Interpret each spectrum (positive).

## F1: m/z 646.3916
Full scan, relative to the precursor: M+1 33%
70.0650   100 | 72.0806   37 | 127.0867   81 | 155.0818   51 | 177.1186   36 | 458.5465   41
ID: Peaks explained: 155.0818 C7H11N2O2+, 127.0867 C6H11N2O+, 72.0806 C4H10N+, 70.0650 C4H8N+. C32H52N7O7+; most likely C32H51N7O7 as [M+H]+. No structure assigned. RT 5.2 min. CE 50.

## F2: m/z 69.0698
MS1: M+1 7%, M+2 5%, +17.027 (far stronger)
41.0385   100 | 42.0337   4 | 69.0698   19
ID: Precursor loses C2H4 to 41.0385. Best ion formula, uncertain: C5H9+. May be an in-source fragment. RT 5.2 min. CE 50.

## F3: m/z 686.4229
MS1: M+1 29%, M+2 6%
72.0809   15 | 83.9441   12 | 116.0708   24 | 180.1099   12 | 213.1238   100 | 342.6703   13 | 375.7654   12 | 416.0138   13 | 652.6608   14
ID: Small ions: 116.0708 C5H10NO2+, 72.0809 C4H10N+. RT 5.2 min. CE 50.

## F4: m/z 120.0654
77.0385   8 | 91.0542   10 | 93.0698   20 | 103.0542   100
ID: Composition C4H10NO3+; not identified further. The spectrum may be mixed. RT 5.2 min. CE 50.

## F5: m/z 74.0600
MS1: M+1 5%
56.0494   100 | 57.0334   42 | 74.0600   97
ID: Precursor loses NH3 to 57.0334, H2O to 56.0494. Fragments: 57.0334 C3H5O+, 56.0494 C3H6N+. C3H8NO+; most likely C3H7NO as [M+H]+. No structure assigned. RT 5.2 min. CE 50.
Ranked candidates for C3H7NO [M+H]+: Aminoacetone, CC(=O)CN: 0.12 | Propanamide, CCC(N)=O: 0.04 | something else: 0.84

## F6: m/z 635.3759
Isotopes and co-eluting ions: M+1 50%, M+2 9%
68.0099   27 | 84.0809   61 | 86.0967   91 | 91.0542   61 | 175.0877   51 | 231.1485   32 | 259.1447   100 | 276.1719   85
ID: Main product ions: 259.1447 C15H19N2O2+, 86.0967 C5H12N+. Best ion formula, uncertain: C31H51N6O8+. RT 5.2 min. CE 50.

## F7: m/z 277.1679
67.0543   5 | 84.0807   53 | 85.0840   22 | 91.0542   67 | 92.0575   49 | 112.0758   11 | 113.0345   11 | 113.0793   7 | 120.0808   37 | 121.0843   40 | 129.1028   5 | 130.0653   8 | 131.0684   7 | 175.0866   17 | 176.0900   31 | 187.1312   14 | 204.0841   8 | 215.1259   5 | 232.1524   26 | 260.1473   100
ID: Small ions: 130.0653 C9H8N+, 120.0808 C8H10N+, 112.0758 C6H10NO+, 91.0542 C7H7+, 84.0807 C5H10N+, 67.0543 C5H7+. Possible markers: 120.0808 (phenylalanine immonium), 91.0542 (benzyl or tropylium), 84.0807 (lysine or pipecolate immonium). The spectrum may be mixed. RT 5.2 min. CE 50.

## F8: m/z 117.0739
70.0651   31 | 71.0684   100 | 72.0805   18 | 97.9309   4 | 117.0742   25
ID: Precursor loses CH2O2 to 71.0684. Composition C5H10NO2+; not identified further. What was isolated is the M+1 isotope of that ion. RT 5.2 min. CE 50.

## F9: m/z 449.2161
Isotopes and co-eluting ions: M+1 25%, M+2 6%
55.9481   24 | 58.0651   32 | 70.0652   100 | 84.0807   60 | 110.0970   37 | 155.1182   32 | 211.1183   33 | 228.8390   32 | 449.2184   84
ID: Tentatively CC(C)C(N)C(=O)NC(C(=O)N1CCCC1C(=O)N1CCCC1C(=O)O)C(C)C or a related isomer (C20H34N4O5, [M+K]+). This ion alone may not settle the call. RT 5.2 min. CE 50.

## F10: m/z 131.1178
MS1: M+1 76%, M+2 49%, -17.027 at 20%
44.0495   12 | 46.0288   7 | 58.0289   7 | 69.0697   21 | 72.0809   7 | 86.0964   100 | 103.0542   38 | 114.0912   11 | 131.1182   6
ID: Precursor loses NH3 to 114.0912, CH3NO to 86.0964. Small ions: 114.0912 C6H12NO+, 86.0964 C5H12N+, 72.0809 C4H10N+, 69.0697 C5H9+, 58.0289 C2H4NO+, 44.0495 C2H6N+. Possible markers: 86.0964 (leucine or isoleucine immonium). RT 5.2 min. CE 50.

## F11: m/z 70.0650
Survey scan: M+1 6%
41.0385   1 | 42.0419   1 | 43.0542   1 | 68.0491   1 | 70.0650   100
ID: Precursor loses HCN to 43.0542. Composition C4H8N+; not identified further. RT 5.2 min. CE 50.

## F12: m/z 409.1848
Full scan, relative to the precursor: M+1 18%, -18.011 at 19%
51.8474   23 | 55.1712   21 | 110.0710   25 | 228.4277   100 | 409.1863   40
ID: Composition C17H30KN4O5+; not identified further. This ion alone may not settle the call. Much of the strong signal is not assigned to this ion. RT 5.2 min. CE 50.

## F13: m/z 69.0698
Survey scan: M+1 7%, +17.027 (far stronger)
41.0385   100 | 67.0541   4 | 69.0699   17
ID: Precursor loses C2H4 to 41.0385. Composition C5H9+; not identified further. RT 5.2 min. CE 50.
Ranked candidates for C5H10O [M+H-H2O]+: 2-methyl-3-buten-2-ol, C=CC(C)(C)O: 0.16 | 1-methylcyclobutan-1-ol, CC1(O)CCC1: 0.03 | something else: 0.81

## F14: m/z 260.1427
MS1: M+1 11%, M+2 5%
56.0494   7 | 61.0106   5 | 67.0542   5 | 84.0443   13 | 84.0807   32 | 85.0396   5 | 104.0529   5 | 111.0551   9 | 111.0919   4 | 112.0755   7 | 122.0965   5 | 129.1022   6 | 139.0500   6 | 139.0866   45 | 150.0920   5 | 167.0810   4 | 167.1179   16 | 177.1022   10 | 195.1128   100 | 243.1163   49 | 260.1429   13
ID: Precursor loses NH3 to 243.1163. Peaks explained: 243.1163 C11H19N2O2S+, 195.1128 C10H15N2O2+. C11H22N3O2S+; most likely C11H21N3O2S as [M+H]+. No structure assigned. RT 5.2 min. CE 50.

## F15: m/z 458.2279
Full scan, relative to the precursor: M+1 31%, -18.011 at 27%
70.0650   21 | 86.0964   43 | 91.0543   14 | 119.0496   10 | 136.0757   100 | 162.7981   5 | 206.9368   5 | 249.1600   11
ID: Assigned ions: 249.1600 C14H21N2O2+, 136.0757 C8H10NO+, 119.0496 C8H7O+, 91.0543 C7H7+, 86.0964 C5H12N+, 70.0650 C4H8N+. C24H32N3O6+; most likely C24H31N3O6 as [M+H]+. No structure assigned. RT 5.1 min. CE 50.
Ranked candidates for C24H31N3O6 [M+H]+: Tyr-Tyr-Leu, CC(C)CC(NC(=O)C(Cc1ccc(O)cc1)NC(=O)C(N)Cc1ccc(O)cc1)C(=O)O: 0.06 | Tyr-Leu-Tyr, CC(C)CC(NC(=O)C(N)Cc1ccc(O)cc1)C(=O)NC(Cc1ccc(O)cc1)C(=O)O: 0.04 | Tyr-Tyr-Ile, CCC(C)C(NC(=O)C(Cc1ccc(O)cc1)NC(=O)C(N)Cc1ccc(O)cc1)C(=O)O: 0.03 | something else: 0.87

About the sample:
Mass spectrometer: Thermo Orbitrap Exploris 240
Run type: pooled QC
Sample: material: Bacterial cells
Study: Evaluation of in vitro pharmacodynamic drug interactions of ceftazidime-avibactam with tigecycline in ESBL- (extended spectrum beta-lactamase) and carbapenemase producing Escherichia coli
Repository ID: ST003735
